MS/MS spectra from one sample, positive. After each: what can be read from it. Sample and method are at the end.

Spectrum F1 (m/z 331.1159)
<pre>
95.0855[1]
105.0347[25] (C7H5O+)
106.0392[2]
119.0858[2]
121.0638[2]
149.0601[100] (C9H9O2+)
150.0632[8]
165.1396[1]
197.0112[2]
331.1156[12] (precursor)
</pre>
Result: C16H20NaO6+; most likely C16H20O6 as [M+Na]+. No structure assigned. RT = 4.8 min.
Structure candidates for C16H20O6 [M+Na]+, most likely first: 2-[2-(2-prop-2-enoyloxyethoxy)ethoxy]ethyl benzoate, C=CC(=O)OCCOCCOCCOC(=O)c1ccccc1: 0.09; CCOC(=O)CC1(C2(c3ccccc3)OCCO2)OCCO1: 0.08; not listed: 0.83

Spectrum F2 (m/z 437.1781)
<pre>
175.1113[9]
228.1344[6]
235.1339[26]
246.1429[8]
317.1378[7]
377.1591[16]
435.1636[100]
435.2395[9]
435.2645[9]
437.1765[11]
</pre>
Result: C20H30NaO9+; most likely C20H30O9 as [M+Na]+. No structure assigned. RT = 4.8 min

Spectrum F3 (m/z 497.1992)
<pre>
133.1013[25] (C10H13+)
235.1332[32]
261.1101[83]
317.1376[33] (C16H22NaO5+)
339.2697[19]
377.1571[54]
437.1776[65] (C20H30NaO9+ (loss of C2H4O2))
438.1846[24]
464.2845[19]
497.2005[100] (precursor)
</pre>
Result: Tentative composition C22H34NaO11+. A better scan would help confirm this. RT = 4.9 min

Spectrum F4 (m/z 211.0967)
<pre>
77.0403[9] (C6H5+ phenyl)
79.0559[4] (C6H7+ (*c1ccccc1))
81.0352[4]
91.0508[3]
95.0504[13] (C6H7O+)
105.0343[100] (C7H5O+ benzoyl)
106.0374[6]
133.1056[4]
147.1179[3]
149.0602[46] (C9H9O2+ (*CCOC(=O)c1ccccc1))
</pre>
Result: [M+H]+ of C11H14O4, probably 2-(2-Hydroxyethoxy)ethyl benzoate, O=C(OCCOCCO)c1ccccc1. Likely class: Benzene and substituted derivatives. RT = 4.9 min.
Structure candidates for C11H14O4 [M+H]+, most likely first: 2-(2-Hydroxyethoxy)ethyl benzoate, O=C(OCCOCCO)c1ccccc1: 0.74; not listed: 0.26

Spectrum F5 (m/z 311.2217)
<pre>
95.0504[7] (C6H7O+)
95.0866[9] (C7H11+)
105.0347[48] (C7H5O+)
105.0710[7] (C8H9+)
107.0856[11] (C8H11+)
121.0650[8] (C8H9O+)
125.0982[8] (C8H13O+)
145.1022[6] (C11H13+)
149.0599[100] (C9H9O2+)
296.2579[8]
</pre>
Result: C18H31O4+; most likely C18H30O4 as [M+H]+. No structure assigned. RT = 4.9 min

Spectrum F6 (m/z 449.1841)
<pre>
121.0655[15] (C8H9O+)
124.0870[43]
133.0651[21] (C9H9O+)
134.0608[41]
150.0550[45]
204.0439[85]
216.1380[33]
218.1550[15]
278.1406[64]
449.1820[100] (precursor)
</pre>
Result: Tentative composition C21H30NaO9+. A better scan would help confirm this. RT = 5.0 min

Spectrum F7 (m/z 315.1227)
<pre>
85.0294[23] (C4H5O2+)
95.0499[1]
105.0342[36] (C7H5O+)
106.0372[3]
121.0643[1]
144.1015[2]
149.0599[100] (C9H9O2+)
150.0630[9]
155.1437[2]
257.1753[2]
</pre>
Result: Tentatively Diethylene glycol dibenzoate, O=C(OCCOCCOC(=O)c1ccccc1)c1ccccc1 (C18H18O5, [M+H]+). RT = 5.0 min.
Structure candidates for C18H18O5 [M+H]+, most likely first: Diethylene glycol dibenzoate, O=C(OCCOCCOC(=O)c1ccccc1)c1ccccc1: 0.55; not listed: 0.45

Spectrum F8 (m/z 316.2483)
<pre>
85.0297[29] (C4H5O2+)
105.0343[41] (C7H5O+)
106.0368[3]
144.1011[5] (C7H14NO2+)
145.1040[2]
149.0598[100] (C9H9O2+)
150.0631[12]
155.1449[2]
257.1747[5] (C14H25O4+ (loss of C3H9N))
316.2480[8] (precursor)
</pre>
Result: Tentative composition C17H34NO4+. RT = 5.0 min

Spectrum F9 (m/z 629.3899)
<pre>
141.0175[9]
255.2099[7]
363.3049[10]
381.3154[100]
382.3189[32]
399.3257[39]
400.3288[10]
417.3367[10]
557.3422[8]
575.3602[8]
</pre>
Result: C33H57O11+; most likely C33H56O11 as [M+H]+. No structure assigned. Some main peaks are unassigned, so the spectrum may be mixed. RT = 5.0 min

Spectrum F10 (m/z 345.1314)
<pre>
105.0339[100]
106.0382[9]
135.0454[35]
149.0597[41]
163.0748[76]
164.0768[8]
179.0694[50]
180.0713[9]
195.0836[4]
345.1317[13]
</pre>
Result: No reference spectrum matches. No confident formula. RT = 5.0 min

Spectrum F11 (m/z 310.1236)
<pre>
71.0149[12]
86.9913[2]
100.0219[12] (C4H6NS+)
116.0164[31] (C4H6NOS+)
118.0323[23] (C4H8NOS+)
166.9561[100] (C3H4O4PS+)
167.9593[4]
168.9536[4]
184.9664[9]
263.2122[2]
</pre>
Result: Tentative composition C12H25NO4PS+. RT = 5.0 min.
Structure candidates for C12H24NO4PS [M+H]+, most likely first: CCCCOP(=O)(OCCCC)SC=CC(=O)NC (in silico): 0.13; not listed: 0.87

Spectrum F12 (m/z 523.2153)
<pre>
117.0697[22]
143.0856[10]
201.1276[17]
283.1330[11]
343.1525[17] (C18H24NaO5+)
403.1744[32]
463.1942[78] (C22H32NaO9+ (loss of C2H4O2))
464.1963[18]
521.3452[27]
523.2158[100] (precursor)
</pre>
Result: C24H36NaO11+; most likely C24H36O11 as [M+Na]+. No structure assigned. RT = 5.0 min

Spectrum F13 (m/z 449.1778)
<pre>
105.0326[3]
121.0654[4] (C8H9O+)
133.0645[8]
149.0578[3] (C7H10NaO2+)
229.0684[3]
333.0922[21] (C15H18NaO7+)
334.0995[3]
429.3004[5]
447.2725[6]
449.1783[100] (precursor)
</pre>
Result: Tentative composition C21H30NaO9+. A better scan would help confirm this. RT = 5.1 min

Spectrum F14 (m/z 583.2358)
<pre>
143.0857[22] (C11H11+)
159.1165[10]
201.1273[31]
343.1502[12] (C18H24NaO5+)
403.1738[27] (C20H28NaO7+)
463.1931[46]
464.1945[12]
523.2151[76] (C24H36NaO11+ (loss of C2H4O2))
524.2182[26]
583.2363[100] (precursor)
</pre>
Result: Tentative composition C26H40NaO13+. RT = 5.1 min

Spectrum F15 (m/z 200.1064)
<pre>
80.0512[4]
81.0341[3]
106.0654[14] (C7H8N+ (loss of C6H6O))
107.0730[14]
108.0447[17] (C6H6NO+ (loss of C7H8))
109.0525[100]
110.0559[6]
167.0734[2]
185.0828[7]
200.1069[23] (precursor)
</pre>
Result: [M+H]+ of C13H13NO; a weak lead is 3-(4-methylanilino)phenol, Cc1ccc(Nc2cccc(O)c2)cc1 or something close to it. Likely class: Benzene and substituted derivatives. RT = 5.1 min

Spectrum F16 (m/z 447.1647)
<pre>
89.0607[2]
105.0340[16] (C7H5O+)
149.0233[28] (C8H5O3+)
149.0597[100] (C9H9O2+)
150.0257[2]
150.0630[9]
163.0757[2]
193.0494[2]
193.0845[3]
327.1411[2]
</pre>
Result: C23H27O9+; most likely C23H26O9 as [M+H]+. No structure assigned. RT = 5.1 min.
Structure candidates for C23H26O9 [M+H]+, most likely first: O=C(OCCOCCOCCOCCOC(=O)c1ccccc1C(=O)O)c1ccccc1 (in silico): 0.13; O=C(OCCOCCOC(=O)c1ccccc1C(=O)OCCOCCO)c1ccccc1 (in silico): 0.06; not listed: 0.81

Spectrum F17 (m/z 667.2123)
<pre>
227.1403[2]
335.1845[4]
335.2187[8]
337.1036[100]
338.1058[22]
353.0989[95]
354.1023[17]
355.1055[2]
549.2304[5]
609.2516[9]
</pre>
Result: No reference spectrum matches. Tentative formulas, best first: C28H35N4O15+ 0.09. RT = 5.3 min

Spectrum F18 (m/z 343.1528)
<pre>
85.0288[10] (C4H5O2+)
105.0336[100] (C7H5O+)
106.0375[8]
131.0474[5]
135.0427[5]
149.0591[18] (C9H9O2+)
163.0754[97] (C10H11O2+)
164.0785[16]
197.0124[8]
209.0600[7] (C14H9O2+)
</pre>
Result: Tentatively Di(propylene glycol) dibenzoate, CC(COCC(C)OC(=O)c1ccccc1)OC(=O)c1ccccc1 (C20H22O5, [M+H]+). Likely class: Benzene and substituted derivatives. RT = 5.3 min.
Structure candidates for C20H22O5 [M+H]+, most likely first: Di(propylene glycol) dibenzoate, CC(COCC(C)OC(=O)c1ccccc1)OC(=O)c1ccccc1: 0.57; 2-(2-benzoyloxypropoxy)propyl benzoate, CC(COC(=O)c1ccccc1)OCC(C)OC(=O)c1ccccc1: 0.11; 3-(3-benzoyloxypropoxy)propyl benzoate, O=C(OCCCOCCCOC(=O)c1ccccc1)c1ccccc1: 0.10; 2-(1-benzoyloxypropan-2-yloxy)propyl benzoate, CC(COC(=O)c1ccccc1)OC(C)COC(=O)c1ccccc1: 0.09; not listed: 0.13

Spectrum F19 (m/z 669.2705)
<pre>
169.0997[10]
227.1415[23]
337.1031[8]
353.1000[11]
489.2097[15] (C24H34NaO9+)
549.2294[25]
550.2332[8]
609.2494[56] (C28H42NaO13+ (loss of C2H4O2))
610.2548[18]
669.2706[100] (precursor)
</pre>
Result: Tentative composition C30H46NaO15+. A better scan would help confirm this. RT = 5.3 min

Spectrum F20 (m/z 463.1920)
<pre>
149.0601[3] (C9H9O2+)
170.1179[1]
233.0772[5] (C11H14NaO4+)
234.0794[1]
347.1085[19] (C16H20NaO7+)
348.1113[4]
461.2050[1]
461.2537[2]
461.2866[2]
463.1918[100] (precursor)
</pre>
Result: C22H32NaO9+; most likely C22H32O9 as [M+Na]+. No structure assigned. RT = 5.4 min

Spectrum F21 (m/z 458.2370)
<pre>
105.0339[11] (C7H5O+)
149.0591[100] (C9H9O2+)
150.0622[14]
159.0637[8]
163.0749[28] (C10H11O2+)
173.0805[11] (C8H13O4+)
233.0770[9]
347.1115[19]
455.2264[12]
456.2269[10]
</pre>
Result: C22H36NO9+; most likely C22H32O9 as [M+NH4]+. No structure assigned. Likely class: Benzene and substituted derivatives. A better scan would help confirm this. RT = 5.4 min

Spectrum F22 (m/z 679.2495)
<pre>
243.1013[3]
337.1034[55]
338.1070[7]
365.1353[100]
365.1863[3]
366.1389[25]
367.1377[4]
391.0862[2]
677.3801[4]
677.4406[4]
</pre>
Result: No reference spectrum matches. Tentative formulas, best first: C29H43O18+ 0.17. RT = 5.4 min

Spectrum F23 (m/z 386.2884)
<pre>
81.0707[13] (C6H9+)
83.0862[10] (C6H11+)
85.0289[8] (C4H5O2+)
95.0858[59] (C7H11+)
109.1010[53] (C8H13+)
123.1162[16] (C9H15+)
144.1010[16] (C7H14NO2+)
165.1630[28] (C12H21+)
183.1732[31] (C12H23O+)
386.2882[100] (precursor)
</pre>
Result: C21H40NO5+; most likely C21H39NO5 as [M+H]+. No structure assigned. RT = 5.5 min

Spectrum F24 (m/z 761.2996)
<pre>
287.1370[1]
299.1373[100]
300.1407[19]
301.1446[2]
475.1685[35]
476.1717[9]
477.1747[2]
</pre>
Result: [M+H]+ of C39H44N4O12; a weak lead is Bilirubin glucuronide, C=CC1=C(C)C(=Cc2[nH]c(Cc3[nH]c(C=C4NC(=O)C(C)=C4C=C)c(C)c3CCC(=O)O)c(CCC(=O)OC3OC(C(=O)O)C(O)C(O)C3O)c2C)NC1=O or something close to it. RT = 5.5 min.
Structure candidates for C39H44N4O12 [M+H]+, most likely first: Bilirubin glucuronide, C=CC1=C(C)C(=Cc2[nH]c(Cc3[nH]c(C=C4NC(=O)C(C)=C4C=C)c(C)c3CCC(=O)O)c(CCC(=O)OC3OC(C(=O)O)C(O)C(O)C3O)c2C)NC1=O: 0.23; mono(glucosyluronic acid)bilirubin, C=CC1=C(C)C(=Cc2[nH]c(Cc3[nH]c(C=C4NC(=O)C(C)=C4C=C)c(C)c3CCC(=O)OC3OC(C(=O)O)C(O)C(O)C3O)c(CCC(=O)O)c2C)NC1=O: 0.21; C=CC1=C(C)C(=Cc2[nH]c(Cc3[nH]c(C=C4NC(=O)C(C)=C4C=C)c(C)c3CCC(=O)O)c(CCC(=O)OC3C(O)C(O)OC(C(=O)O)C3O)c2C)NC1=O: 0.03; C=CC1=C(C)C(=Cc2[nH]c(Cc3[nH]c(C=C4NC(=O)C(C)=C4C=C)c(C)c3CCC(=O)O)c(CCC(=O)OC3C(O)OC(C(=O)O)C(O)C3O)c2C)NC1=O: 0.03; not listed: 0.50

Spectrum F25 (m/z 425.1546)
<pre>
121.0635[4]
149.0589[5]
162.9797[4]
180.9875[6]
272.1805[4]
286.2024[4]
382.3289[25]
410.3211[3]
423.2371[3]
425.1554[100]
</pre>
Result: Tentative composition C22H26NaO7+. This ion alone may not settle the call. RT = 5.5 min

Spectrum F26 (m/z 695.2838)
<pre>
169.1009[5]
253.1567[22] (C16H22NaO+)
395.1811[4] (C22H28NaO5+)
455.2030[7] (C24H32NaO7+)
515.2255[5] (C26H36NaO9+)
575.2451[17]
576.2490[6]
635.2651[36] (C30H44NaO13+ (loss of C2H4O2))
636.2678[15]
695.2870[100] (precursor)
</pre>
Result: Tentative composition C32H48NaO15+. RT = 5.5 min

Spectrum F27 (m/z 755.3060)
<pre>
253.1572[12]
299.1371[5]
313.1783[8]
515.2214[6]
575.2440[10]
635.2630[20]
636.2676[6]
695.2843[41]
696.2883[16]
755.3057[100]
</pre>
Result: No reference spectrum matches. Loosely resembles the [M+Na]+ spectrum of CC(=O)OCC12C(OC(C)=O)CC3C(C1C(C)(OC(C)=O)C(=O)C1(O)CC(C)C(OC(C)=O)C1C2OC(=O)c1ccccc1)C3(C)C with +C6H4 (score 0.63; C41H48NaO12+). No confident formula. Precursor loses C2H4O2 to 695.2843, C6H12O6 to 575.2440. RT = 5.5 min

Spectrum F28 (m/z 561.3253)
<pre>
125.0953[76] (C8H13O+)
189.1127[92] (C9H17O4+)
213.1111[54] (C11H17O4+)
227.1273[100] (C12H19O4+)
245.1383[46] (C12H21O5+)
355.2096[52] (C19H31O6+)
373.2198[73] (C19H33O7+)
525.3076[38] (C28H45O9+ (loss of 2 H2O))
543.3185[39] (C28H47O10+ (loss of H2O))
559.3222[56]
</pre>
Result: Tentative composition C28H49O11+. RT = 5.5 min

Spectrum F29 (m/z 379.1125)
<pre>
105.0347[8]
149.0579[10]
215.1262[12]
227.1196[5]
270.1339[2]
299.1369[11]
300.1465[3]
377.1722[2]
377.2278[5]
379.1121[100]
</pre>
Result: Tentative composition C20H20NaO6+. A better scan would help confirm this. RT = 5.6 min

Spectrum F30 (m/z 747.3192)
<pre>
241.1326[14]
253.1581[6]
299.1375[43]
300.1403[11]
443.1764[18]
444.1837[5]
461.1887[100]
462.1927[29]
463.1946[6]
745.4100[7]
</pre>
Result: [M+H]+ of C39H46N4O11; a weak lead is C=CC1=C(C)C(=Cc2[nH]c(Cc3[nH]c(C=C4NC(=O)C(C)=C4C=C)c(C)c3CCC(=O)OCC3OC(O)C(O)C(O)C3O)c(CCC(=O)O)c2C)NC1=O or something close to it. RT = 5.6 min.
Structure candidates for C39H46N4O11 [M+H]+, most likely first: C=CC1=C(C)C(=Cc2[nH]c(Cc3[nH]c(C=C4NC(=O)C(C)=C4C=C)c(C)c3CCC(=O)OCC3OC(O)C(O)C(O)C3O)c(CCC(=O)O)c2C)NC1=O: 0.08; C=CC1=C(C)C(=Cc2[nH]c(Cc3[nH]c(C=C4NC(=O)C(C)=C4C=C)c(C)c3CCC(=O)O)c(CCC(=O)OC3OC(CO)C(O)C(O)C3O)c2C)NC1=O: 0.08; C=CC1=C(C)C(=Cc2[nH]c(Cc3[nH]c(C=C4NC(=O)C(C)=C4C=C)c(C)c3CCC(=O)O)c(CCC(=O)OC3C(O)OC(CO)C(O)C3O)c2C)NC1=O (in silico): 0.03; not listed: 0.81

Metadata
Source: Homo sapiens
Acquired on: maXis
Preparation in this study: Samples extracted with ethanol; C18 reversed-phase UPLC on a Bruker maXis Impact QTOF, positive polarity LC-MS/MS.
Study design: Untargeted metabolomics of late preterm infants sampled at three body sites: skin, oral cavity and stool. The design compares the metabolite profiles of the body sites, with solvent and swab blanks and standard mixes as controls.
Clinical group: healthy late preterm infant
Method: C18 RP-UPLC maXis Impact positive mode
Material: feces
MassIVE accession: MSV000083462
